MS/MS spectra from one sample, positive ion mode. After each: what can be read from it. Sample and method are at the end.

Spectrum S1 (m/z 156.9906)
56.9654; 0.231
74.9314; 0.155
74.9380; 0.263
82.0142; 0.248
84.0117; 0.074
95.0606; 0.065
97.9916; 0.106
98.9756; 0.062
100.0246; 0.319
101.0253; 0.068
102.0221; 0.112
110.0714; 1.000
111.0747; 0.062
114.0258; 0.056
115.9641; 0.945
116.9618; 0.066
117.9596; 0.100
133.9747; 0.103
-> No confident match or formula. RT 1.8 min.

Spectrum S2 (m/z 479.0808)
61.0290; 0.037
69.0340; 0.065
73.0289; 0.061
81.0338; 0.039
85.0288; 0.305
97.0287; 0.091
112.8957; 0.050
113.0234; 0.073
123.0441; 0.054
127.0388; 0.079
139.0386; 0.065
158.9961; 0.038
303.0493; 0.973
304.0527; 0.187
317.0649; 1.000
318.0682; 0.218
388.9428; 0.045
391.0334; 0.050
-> Main product ions: 303.0493 C15H11O7+, 85.0288 C4H5O2+. Composition C21H19O13+; not identified further. RT 1.8 min.

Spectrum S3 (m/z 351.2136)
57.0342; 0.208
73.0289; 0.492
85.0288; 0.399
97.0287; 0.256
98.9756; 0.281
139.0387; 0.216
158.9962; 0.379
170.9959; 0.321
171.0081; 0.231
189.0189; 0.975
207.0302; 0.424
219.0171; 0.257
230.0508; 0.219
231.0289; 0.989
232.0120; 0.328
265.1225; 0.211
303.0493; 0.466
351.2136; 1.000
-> Small ions: 97.0287 C5H5O2+, 85.0288 C4H5O2+, 73.0289 C3H5O2+. RT 1.8 min.

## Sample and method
Organism or sample type: Nelumbo nucifera
Mass spectrometer: Q Exactive
Study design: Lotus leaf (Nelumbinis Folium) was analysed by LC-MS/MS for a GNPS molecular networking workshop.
Method: Q Exactive
Material: leaf
Data set: Workshop molecular network
